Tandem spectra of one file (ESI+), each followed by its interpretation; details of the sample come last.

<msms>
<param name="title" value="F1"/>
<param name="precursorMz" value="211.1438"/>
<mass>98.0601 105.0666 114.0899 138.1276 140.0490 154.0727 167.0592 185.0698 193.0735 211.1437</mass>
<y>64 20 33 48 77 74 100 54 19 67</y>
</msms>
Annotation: Tentative composition C11H19N2O2+. Some main peaks are unassigned, so the spectrum may be mixed. Retention time: 4.6 min.

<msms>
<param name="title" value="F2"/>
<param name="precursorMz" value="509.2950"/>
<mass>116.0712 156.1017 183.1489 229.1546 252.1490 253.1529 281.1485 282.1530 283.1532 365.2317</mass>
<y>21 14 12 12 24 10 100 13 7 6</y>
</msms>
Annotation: Likely formula C25H40N4O7 ([M+H]+, ion C25H41N4O7+). Estimated probability 0.89. Retention time: 4.6 min.
Assigned peaks: 116.0712: C5H10NO2+ | 156.1017: C8H14NO2+ | 183.1489: C10H19N2O+ | 229.1546: C11H21N2O3+ | 252.1490: C16H18N3+

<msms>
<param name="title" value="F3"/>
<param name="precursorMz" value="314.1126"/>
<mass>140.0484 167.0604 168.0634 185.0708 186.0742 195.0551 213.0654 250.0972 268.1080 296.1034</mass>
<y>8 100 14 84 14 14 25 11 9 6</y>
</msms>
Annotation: Tentatively CC(O)C(NC(=O)c1cc2c(cn1)[nH]c1ccccc12)C(=O)O (C16H15N3O4, [M+H]+). Estimated probability 0.61. Retention time: 4.6 min.
Assigned peaks: 140.0484: C10H6N+ | 167.0604: C11H7N2+ | 185.0708: C11H9N2O+ | 195.0551: C12H7N2O+ | 213.0654: C12H9N2O2+ | 250.0972: C15H12N3O+ | 268.1080: C15H14N3O2+ | 296.1034: C16H14N3O3+
Candidates for C16H15N3O4 [M+H]+, with the chance of each: 61% CC(O)C(NC(=O)c1cc2c(cn1)[nH]c1ccccc12)C(=O)O | 4% CC(O)C(NC(=O)c1nccc2c1[nH]c1ccccc12)C(=O)O (in silico) | 35% not listed

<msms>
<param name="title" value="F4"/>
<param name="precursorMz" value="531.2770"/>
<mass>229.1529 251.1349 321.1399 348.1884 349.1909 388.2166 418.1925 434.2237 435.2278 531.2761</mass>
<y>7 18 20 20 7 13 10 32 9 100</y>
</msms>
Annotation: Likely formula C25H40N4O7 ([M+Na]+, ion C25H40N4NaO7+). A better scan would help confirm this. Estimated probability 0.90. Retention time: 4.6 min.

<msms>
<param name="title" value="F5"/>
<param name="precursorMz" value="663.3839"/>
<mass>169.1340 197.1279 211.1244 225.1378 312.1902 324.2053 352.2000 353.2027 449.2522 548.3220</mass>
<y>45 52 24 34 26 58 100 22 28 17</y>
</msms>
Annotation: No annotation. Retention time: 4.7 min.

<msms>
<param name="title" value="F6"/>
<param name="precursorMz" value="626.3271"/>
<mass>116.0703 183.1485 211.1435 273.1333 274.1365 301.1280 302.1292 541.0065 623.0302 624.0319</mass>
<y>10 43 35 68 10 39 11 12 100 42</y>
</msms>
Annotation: Likely formula C31H43N7O7 ([M+H]+, ion C31H44N7O7+). Estimated probability 0.95. Retention time: 4.7 min.
Assigned peaks: 116.0703: C5H10NO2+ | 183.1485: C10H19N2O+ | 211.1435: C11H19N2O2+

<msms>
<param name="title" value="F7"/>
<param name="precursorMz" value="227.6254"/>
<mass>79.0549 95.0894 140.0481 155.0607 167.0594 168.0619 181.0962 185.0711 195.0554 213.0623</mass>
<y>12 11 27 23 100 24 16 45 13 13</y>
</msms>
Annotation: Unassigned. Retention time: 4.8 min.

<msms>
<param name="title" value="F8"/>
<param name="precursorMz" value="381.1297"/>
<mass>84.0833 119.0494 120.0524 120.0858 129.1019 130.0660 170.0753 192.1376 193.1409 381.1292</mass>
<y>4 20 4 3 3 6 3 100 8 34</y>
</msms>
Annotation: Tentative composition C20H22NaO6+. Another ion of the same compound would help confirm this. Some main peaks are unassigned, so the spectrum may be mixed. Retention time: 4.8 min.

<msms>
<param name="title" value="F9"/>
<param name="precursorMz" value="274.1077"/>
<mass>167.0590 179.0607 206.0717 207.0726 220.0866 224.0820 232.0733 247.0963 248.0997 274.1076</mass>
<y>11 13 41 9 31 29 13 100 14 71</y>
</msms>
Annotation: Tentative composition C16H12N5+. A better scan would help confirm this. Estimated probability 0.73. Retention time: 4.8 min.
Assigned peaks: 167.0590: C11H7N2+ | 179.0607: C12H7N2+ | 206.0717: C13H8N3+ | 220.0866: C14H10N3+ | 247.0963: C15H11N4+ | 274.1076: C16H12N5+ (precursor)

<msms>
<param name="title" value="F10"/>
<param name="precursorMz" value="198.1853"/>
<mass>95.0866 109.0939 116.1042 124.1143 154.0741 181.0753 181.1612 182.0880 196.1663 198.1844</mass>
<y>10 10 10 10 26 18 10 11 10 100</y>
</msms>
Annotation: Tentative composition C12H24NO+. Retention time: 4.9 min.

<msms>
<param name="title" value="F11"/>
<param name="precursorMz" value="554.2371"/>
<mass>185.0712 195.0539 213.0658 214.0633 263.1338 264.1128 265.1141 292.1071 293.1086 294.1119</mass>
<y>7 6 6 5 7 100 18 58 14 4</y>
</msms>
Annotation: Tentative composition C31H32N5O5+. Estimated probability 0.53. Retention time: 5.1 min.
Assigned peaks: 185.0712: C11H9N2O+ | 213.0658: C12H9N2O2+ | 263.1338: C9H19N4O5+ | 264.1128: C16H14N3O+

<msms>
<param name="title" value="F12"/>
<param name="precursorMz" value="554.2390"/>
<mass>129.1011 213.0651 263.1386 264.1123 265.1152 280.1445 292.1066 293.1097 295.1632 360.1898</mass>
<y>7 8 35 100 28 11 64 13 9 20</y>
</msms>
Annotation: Tentative composition C31H32N5O5+. Estimated probability 0.53. Retention time: 5.1 min.
Assigned peaks: 129.1011: C6H13N2O+ | 213.0651: C12H9N2O2+ | 263.1386: C14H19N2O3+ | 264.1123: C16H14N3O+ | 280.1445: C17H18N3O+ | 295.1632: C15H23N2O4+ | 360.1898: C19H26N3O4+

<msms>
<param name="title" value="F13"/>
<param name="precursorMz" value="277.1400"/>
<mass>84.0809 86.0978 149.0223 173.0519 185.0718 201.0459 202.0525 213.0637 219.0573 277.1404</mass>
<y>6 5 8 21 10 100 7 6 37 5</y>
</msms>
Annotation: Tentative composition C14H22NaO4+. Another ion of the same compound would help confirm this. Some main peaks are unassigned, so the spectrum may be mixed. Retention time: 5.1 min.

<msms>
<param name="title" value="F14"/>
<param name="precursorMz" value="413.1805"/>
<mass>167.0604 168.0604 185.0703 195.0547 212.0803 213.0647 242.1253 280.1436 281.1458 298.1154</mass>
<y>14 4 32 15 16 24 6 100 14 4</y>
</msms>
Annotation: Likely formula C21H24N4O5 ([M+H]+, ion C21H25N4O5+). Likely class: Carboxylic acids and derivatives. Estimated probability 0.76. Retention time: 5.3 min.
Assigned peaks: 167.0604: C11H7N2+ | 168.0604: C3H10N3O5+ | 185.0703: C11H9N2O+ | 195.0547: C12H7N2O+ | 212.0803: C12H10N3O+ | 213.0647: C12H9N2O2+ | 280.1436: C17H18N3O+ | 298.1154: C16H16N3O3+

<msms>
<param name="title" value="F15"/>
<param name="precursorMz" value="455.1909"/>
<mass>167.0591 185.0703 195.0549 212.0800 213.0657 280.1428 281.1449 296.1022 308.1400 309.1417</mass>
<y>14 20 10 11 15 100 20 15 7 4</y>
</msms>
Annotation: Tentative composition C23H27N4O6+. Estimated probability 0.53. Retention time: 5.3 min.
Assigned peaks: 167.0591: C11H7N2+ | 185.0703: C11H9N2O+ | 195.0549: C12H7N2O+ | 212.0800: C12H10N3O+ | 213.0657: C12H9N2O2+ | 280.1428: C17H18N3O+ | 296.1022: C16H14N3O3+ | 308.1400: C18H18N3O2+

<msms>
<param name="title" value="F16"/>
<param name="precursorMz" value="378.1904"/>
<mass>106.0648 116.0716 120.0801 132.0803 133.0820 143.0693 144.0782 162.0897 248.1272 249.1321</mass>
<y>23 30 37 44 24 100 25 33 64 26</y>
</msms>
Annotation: Likely formula C20H27NO6 ([M+H]+, ion C20H28NO6+). Estimated probability 0.82. Retention time: 5.4 min.
Assigned peaks: 106.0648: C7H8N+ | 116.0716: C5H10NO2+ | 120.0801: C8H10N+ | 132.0803: C9H10N+ | 143.0693: C7H11O3+ | 162.0897: C10H12NO+ | 248.1272: C14H18NO3+
Candidates for C20H27NO6 [M+H]+, with the chance of each: 32% C=C(C)C(=O)OCC(O)CN(CC(O)COC(=O)C(=C)C)c1ccccc1 | 3% Senecionine acetate, CC=C1CC(C)C(C)(OC(C)=O)C(=O)OCC2=CCN3CCC(OC1=O)C23 | 65% not listed

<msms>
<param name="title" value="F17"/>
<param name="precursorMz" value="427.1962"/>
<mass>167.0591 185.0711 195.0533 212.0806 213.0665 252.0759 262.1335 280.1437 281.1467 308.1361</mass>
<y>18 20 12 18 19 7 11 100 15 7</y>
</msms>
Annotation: Tentatively CCC(C)C(NC(=O)c1cc2c(cn1)[nH]c1ccccc12)C(=O)NC(C(=O)O)C(C)O or a related isomer (C22H26N4O5, [M+H]+). Estimated probability 0.50. Retention time: 5.4 min.
Assigned peaks: 167.0591: C11H7N2+ | 185.0711: C11H9N2O+ | 212.0806: C12H10N3O+ | 213.0665: C12H9N2O2+ | 252.0759: C14H10N3O2+ | 262.1335: C17H16N3+ | 280.1437: C17H18N3O+
Candidates for C22H26N4O5 [M+H]+, with the chance of each: 30% CC(C)CC(NC(=O)c1cc2c(cn1)[nH]c1ccccc12)C(=O)NC(C(=O)O)C(C)O | 29% CCC(C)C(NC(=O)c1cc2c(cn1)[nH]c1ccccc12)C(=O)NC(C(=O)O)C(C)O | 41% not listed

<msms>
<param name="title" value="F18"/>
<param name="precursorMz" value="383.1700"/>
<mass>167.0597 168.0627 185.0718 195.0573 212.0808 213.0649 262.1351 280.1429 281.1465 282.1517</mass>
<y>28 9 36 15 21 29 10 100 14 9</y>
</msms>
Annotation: Tentative composition C20H23N4O4+. Estimated probability 0.67. Retention time: 5.4 min.
Assigned peaks: 167.0597: C11H7N2+ | 185.0718: C11H9N2O+ | 195.0573: C12H7N2O+ | 212.0808: C12H10N3O+ | 213.0649: C12H9N2O2+ | 262.1351: C17H16N3+ | 280.1429: C17H18N3O+ | 282.1517: C18H20NO2+

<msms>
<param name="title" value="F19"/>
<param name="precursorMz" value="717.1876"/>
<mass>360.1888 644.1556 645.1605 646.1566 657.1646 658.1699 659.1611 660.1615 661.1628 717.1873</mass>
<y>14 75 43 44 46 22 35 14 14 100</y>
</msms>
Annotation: Neutral losses: C2H4O2 to 657.1646. Retention time: 5.5 min.

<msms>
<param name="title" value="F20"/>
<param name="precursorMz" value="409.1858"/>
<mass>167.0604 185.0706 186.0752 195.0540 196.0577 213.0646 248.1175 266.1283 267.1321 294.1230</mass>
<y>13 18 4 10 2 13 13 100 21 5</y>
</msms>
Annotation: Tentatively CC(C)C(NC(=O)c1cc2c(cn1)[nH]c1ccccc12)C(=O)N1CCCC1C(=O)O or a related isomer (C22H24N4O4, [M+H]+). Estimated probability 0.63. Retention time: 5.5 min.
Assigned peaks: 167.0604: C11H7N2+ | 185.0706: C11H9N2O+ | 195.0540: C12H7N2O+ | 213.0646: C12H9N2O2+ | 248.1175: C16H14N3+ | 266.1283: C16H16N3O+ | 294.1230: C17H16N3O2+
Candidates for C22H24N4O4 [M+H]+, with the chance of each: 63% CC(C)C(NC(=O)c1cc2c(cn1)[nH]c1ccccc12)C(=O)N1CCCC1C(=O)O | 37% not listed

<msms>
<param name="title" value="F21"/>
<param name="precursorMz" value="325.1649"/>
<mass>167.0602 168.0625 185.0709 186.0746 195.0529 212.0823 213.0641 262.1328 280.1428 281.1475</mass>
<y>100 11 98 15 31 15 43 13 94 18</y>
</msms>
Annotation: Likely formula C18H20N4O2 ([M+H]+, ion C18H21N4O2+). Estimated probability 0.82. Retention time: 5.5 min.
Assigned peaks: 167.0602: C11H7N2+ | 185.0709: C11H9N2O+ | 212.0823: C12H10N3O+ | 213.0641: C12H9N2O2+ | 262.1328: C17H16N3+ | 280.1428: C17H18N3O+

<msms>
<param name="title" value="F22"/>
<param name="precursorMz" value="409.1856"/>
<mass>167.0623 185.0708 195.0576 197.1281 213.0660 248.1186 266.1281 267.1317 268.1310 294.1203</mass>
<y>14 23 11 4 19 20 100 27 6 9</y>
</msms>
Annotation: Tentatively CC(C)C(NC(=O)c1cc2c(cn1)[nH]c1ccccc12)C(=O)N1CCCC1C(=O)O or a related isomer (C22H24N4O4, [M+H]+). Estimated probability 0.60. Retention time: 5.5 min.
Assigned peaks: 167.0623: C11H7N2+ | 185.0708: C11H9N2O+ | 197.1281: C10H17N2O2+ | 213.0660: C12H9N2O2+ | 248.1186: C16H14N3+ | 266.1281: C16H16N3O+ | 294.1203: C17H16N3O2+
Candidates for C22H24N4O4 [M+H]+, with the chance of each: 60% CC(C)C(NC(=O)c1cc2c(cn1)[nH]c1ccccc12)C(=O)N1CCCC1C(=O)O | 40% not listed

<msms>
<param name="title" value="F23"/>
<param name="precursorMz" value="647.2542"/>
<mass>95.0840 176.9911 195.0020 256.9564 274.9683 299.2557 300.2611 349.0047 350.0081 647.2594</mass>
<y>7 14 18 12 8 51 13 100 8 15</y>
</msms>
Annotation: Likely formula C24H50O14P2 ([M+Na]+, ion C24H50NaO14P2+). Retention time: 5.6 min.

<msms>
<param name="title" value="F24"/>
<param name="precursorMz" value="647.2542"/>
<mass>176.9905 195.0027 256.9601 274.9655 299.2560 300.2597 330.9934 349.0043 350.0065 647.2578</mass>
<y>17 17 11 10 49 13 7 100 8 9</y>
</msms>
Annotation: Likely formula C24H50O14P2 ([M+Na]+, ion C24H50NaO14P2+). Retention time: 5.7 min.

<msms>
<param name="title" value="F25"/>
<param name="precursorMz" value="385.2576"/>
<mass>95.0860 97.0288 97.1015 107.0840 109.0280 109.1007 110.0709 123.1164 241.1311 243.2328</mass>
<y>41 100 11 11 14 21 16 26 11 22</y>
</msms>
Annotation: Tentative composition C21H37O6+. Estimated probability 0.58. Retention time: 5.8 min.
Assigned peaks: 95.0860: C7H11+ | 97.0288: C5H5O2+ | 97.1015: C7H13+ | 107.0840: C8H11+ | 109.0280: C6H5O2+ | 109.1007: C8H13+ | 123.1164: C9H15+ | 243.2328: C15H31O2+

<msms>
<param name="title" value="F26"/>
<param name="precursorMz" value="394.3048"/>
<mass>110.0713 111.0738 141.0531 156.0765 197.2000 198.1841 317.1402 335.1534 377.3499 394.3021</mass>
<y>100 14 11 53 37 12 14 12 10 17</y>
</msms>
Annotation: Tentatively C16:0 N-Acyl Histidine, CCCCCCCCCCCCCCCC(=O)NC(Cc1cnc[nH]1)C(=O)O or a related isomer (C22H39N3O3, [M+H]+). Estimated probability 0.58. Retention time: 6.3 min.
Assigned peaks: 110.0713: C5H8N3+ | 156.0765: C6H10N3O2+ | 197.2000: C12H25N2+ | 198.1841: C12H24NO+ | 394.3021: C22H40N3O3+ (precursor)
Candidates for C22H39N3O3 [M+H]+, with the chance of each: 19% C16:0 N-Acyl Histidine, CCCCCCCCCCCCCCCC(=O)NC(Cc1cnc[nH]1)C(=O)O | 4% CCCCCCCCCCCCCC(=O)NC(Cc1cnc[nH]1)C(=O)OCC | 77% not listed

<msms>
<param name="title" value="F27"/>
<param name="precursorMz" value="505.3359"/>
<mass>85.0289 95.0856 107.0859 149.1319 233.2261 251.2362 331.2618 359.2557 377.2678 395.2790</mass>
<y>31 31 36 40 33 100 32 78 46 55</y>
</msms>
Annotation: Low-mass fragments fit 85.0289 C4H5O2+. Retention time: 6.3 min.

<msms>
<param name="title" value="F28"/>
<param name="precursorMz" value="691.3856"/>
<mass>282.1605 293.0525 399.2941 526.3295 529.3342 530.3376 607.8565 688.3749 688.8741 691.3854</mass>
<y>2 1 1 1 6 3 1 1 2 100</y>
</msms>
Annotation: Tentative composition C32H60NaO14+. Retention time: 6.7 min.
Assigned peaks: 293.0525: C10H13O10+ | 529.3342: C26H50NaO9+ | 691.3854: C32H60NaO14+ (precursor)

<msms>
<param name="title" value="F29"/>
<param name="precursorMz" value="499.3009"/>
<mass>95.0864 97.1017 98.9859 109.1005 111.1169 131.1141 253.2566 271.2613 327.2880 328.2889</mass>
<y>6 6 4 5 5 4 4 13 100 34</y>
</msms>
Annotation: Tentatively the lipid LPG 17:0 (C23H47O9P, [M+H]+). Estimated probability 0.60. Retention time: 6.8 min.
Assigned peaks: 95.0864: C7H11+ | 97.1017: C7H13+ | 98.9859: H4O4P+ | 109.1005: C8H13+ | 111.1169: C8H15+ | 271.2613: C17H35O2+ | 327.2880: C20H39O3+

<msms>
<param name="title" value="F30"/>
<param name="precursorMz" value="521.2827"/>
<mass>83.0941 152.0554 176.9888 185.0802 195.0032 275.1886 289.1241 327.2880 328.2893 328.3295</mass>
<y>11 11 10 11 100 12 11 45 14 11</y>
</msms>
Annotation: Unassigned. Retention time: 6.8 min.

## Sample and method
Source given for the study: environmental samples
Acquired on: maXis
Preparation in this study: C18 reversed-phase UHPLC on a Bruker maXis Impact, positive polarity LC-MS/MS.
Material: bacterial isolate
Setting: cave
Project: Cave Bacteria Metabolic Profiling
